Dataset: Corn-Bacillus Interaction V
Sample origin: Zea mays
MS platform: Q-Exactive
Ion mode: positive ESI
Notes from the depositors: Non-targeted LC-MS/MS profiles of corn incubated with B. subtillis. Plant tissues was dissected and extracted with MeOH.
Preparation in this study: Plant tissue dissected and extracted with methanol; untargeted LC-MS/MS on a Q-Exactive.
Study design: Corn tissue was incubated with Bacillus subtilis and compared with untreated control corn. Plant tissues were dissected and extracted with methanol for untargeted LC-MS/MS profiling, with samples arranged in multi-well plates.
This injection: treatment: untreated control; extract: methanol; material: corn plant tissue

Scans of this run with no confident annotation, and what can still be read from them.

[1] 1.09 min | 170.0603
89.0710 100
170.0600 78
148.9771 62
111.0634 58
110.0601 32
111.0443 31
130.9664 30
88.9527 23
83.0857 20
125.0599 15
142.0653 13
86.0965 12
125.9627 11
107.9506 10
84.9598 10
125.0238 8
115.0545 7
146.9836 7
Ion formula C11H8NO+; adduct and structure open. Another ion of the same compound would help confirm this. Some main peaks are unassigned, so the spectrum may be mixed.

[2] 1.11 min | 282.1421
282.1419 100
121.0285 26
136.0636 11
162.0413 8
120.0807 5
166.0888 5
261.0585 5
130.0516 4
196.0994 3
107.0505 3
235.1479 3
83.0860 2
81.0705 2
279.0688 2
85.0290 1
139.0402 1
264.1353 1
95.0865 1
By mass alone: 95.0865 C7H11+, 85.0290 C4H5O2+, 83.0860 C6H11+, 81.0705 C6H9+.

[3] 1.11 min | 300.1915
130.0863 100 C6H12NO2+
201.1234 26 C9H17N2O3+
136.0618 21
120.0445 21 C7H6NO+
138.0550 14 C7H8NO2+
143.1181 12 C7H15N2O+
85.0286 11 C4H5O2+
229.1547 11 C11H21N2O3+
212.0013 9
86.0966 9 C5H12N+
140.0706 8 C7H10NO2+
131.0911 7
141.1039 7
182.0838 6
97.0294 6 C5H5O2+
121.0295 6 C7H5O2+
171.1153 5
137.0668 5
Ion formula probably C14H26N3O4+.

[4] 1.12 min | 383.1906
383.1895 100 C15H28N4NaO6+ (precursor)
353.1791 19 C14H26N4NaO5+
213.1270 12 C13H15N3+•
180.9844 10
140.0701 8 C7H10NO2+
275.0958 7 C7H16N4NaO6+
365.1888 6
275.9970 5
136.0625 4 C7H8N2O+•
239.9985 3
204.1039 3
263.9972 3
150.0567 3
151.0412 3
326.0380 2
238.9910 2
354.1859 2
127.0403 2
Ion C15H28N4NaO6+, likely [M+Na]+ of C15H28N4O6; structure open. This scan alone may not settle the call.

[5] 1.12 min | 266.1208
204.1020 100 C12H14NO2+
147.0441 46 C9H7O2+
205.1054 17
148.0474 5
Ion C14H20NO2S+, likely [M]+ of C14H20NO2S; structure open.
Chance of each structure for C14H20NO2S [M]+: 0.24 C[S+](C)CCCNC(=O)C=Cc1ccc(O)cc1 (in silico) | 0.76 none of these

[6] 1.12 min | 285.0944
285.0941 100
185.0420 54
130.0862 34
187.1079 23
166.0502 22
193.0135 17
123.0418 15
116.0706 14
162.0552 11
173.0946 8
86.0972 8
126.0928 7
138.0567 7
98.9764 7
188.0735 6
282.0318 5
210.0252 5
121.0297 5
Neutral losses: C6H10O5 to 123.0418. By mass alone: 116.0706 C5H10NO2+.

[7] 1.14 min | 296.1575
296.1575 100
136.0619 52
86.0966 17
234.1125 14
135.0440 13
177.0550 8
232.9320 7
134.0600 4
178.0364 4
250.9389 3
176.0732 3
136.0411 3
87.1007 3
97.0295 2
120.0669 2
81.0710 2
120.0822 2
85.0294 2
Ion formula probably C12H23N3NaO4+. Another ion of the same compound would help confirm this.

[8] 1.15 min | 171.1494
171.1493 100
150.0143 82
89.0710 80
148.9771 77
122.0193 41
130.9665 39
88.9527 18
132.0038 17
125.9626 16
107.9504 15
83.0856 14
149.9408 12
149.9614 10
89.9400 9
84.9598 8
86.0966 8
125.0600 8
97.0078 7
Ion formula probably C9H19N2O+. This scan alone may not settle the call. Some main peaks are unassigned, so the spectrum may be mixed.

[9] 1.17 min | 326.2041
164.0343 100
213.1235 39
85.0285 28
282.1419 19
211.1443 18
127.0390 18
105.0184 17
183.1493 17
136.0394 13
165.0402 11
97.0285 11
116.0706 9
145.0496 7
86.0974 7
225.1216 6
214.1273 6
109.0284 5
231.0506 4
By mass alone: 116.0706 C5H10NO2+, 105.0184 C3H5O4+, 86.0974 C5H12N+, 85.0285 C4H5O2+.

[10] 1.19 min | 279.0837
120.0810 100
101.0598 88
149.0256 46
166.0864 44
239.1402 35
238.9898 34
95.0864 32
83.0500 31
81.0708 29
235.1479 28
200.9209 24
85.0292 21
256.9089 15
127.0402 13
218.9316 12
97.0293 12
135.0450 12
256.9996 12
By mass alone: 120.0810 C8H10N+, 97.0293 C5H5O2+, 95.0864 C7H11+, 85.0292 C4H5O2+, 83.0500 C5H7O+, 81.0708 C6H9+. Possible markers: 120.0810 (phenylalanine immonium).

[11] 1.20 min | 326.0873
164.0345 100 C8H6NO3+
213.1236 36
85.0286 20 C4H5O2+
282.1420 16
211.1442 16
183.1494 14
136.0396 14 C7H6NO2+
165.0383 10
116.0707 8 C5H10NO2+
127.0390 7 C6H7O3+
97.0285 7 C5H5O2+
86.0966 6
225.1212 5
214.1275 5
Ion C14H16NO8+, likely [M+H]+ of C14H15NO8; structure open. This scan alone may not settle the call.

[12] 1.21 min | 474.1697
345.1312 100 C15H17N6O4+
162.0552 28 C9H8NO2+
346.1339 22
190.0502 10 C10H8NO3+
208.0606 8 C10H10NO4+
302.1301 7
259.1231 6
132.0459 4
127.0403 4
345.0913 4
[M+H]+ of C20H23N7O7; a weak lead is Folinic acid, Nc1nc(=O)c2c([nH]1)NCC(CNc1ccc(C(=O)NC(CCC(=O)O)C(=O)O)cc1)N2C=O or something close to it.
Chance of each structure for C20H23N7O7 [M+H]+: 0.35 Folinic acid, Nc1nc(=O)c2c([nH]1)NCC(CNc1ccc(C(=O)NC(CCC(=O)O)C(=O)O)cc1)N2C=O | 0.09 10-Formyltetrahydrofolate, Nc1nc2c(c(=O)[nH]1)NC(CN(C=O)c1ccc(C(=O)NC(CCC(=O)O)C(=O)O)cc1)CN2 | 0.03 CN1C(=O)c2nc(N)nc(=O)n2CC1CNc1ccc(C(=O)NC(CCC(=O)O)C(=O)O)cc1 | 0.53 none of these

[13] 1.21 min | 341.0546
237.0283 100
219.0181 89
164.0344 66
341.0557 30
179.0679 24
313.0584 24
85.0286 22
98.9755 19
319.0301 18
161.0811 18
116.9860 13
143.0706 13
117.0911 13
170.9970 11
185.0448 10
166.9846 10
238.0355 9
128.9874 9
By mass alone: 143.0706 C7H11O3+, 85.0286 C4H5O2+.

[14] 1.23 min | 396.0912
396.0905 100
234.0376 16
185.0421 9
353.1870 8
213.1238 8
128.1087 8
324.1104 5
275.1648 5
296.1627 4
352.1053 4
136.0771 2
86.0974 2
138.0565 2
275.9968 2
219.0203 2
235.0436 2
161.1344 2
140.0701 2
Ion C15H19NNaO10+, likely [M+Na]+ of C15H19NO10; structure open.

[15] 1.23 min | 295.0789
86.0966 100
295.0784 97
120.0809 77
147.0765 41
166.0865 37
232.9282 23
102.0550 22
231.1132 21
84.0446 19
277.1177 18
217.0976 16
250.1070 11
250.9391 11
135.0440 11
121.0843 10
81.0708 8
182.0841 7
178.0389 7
Reads as inorganic or metal-containing ion. This scan alone may not settle the call.
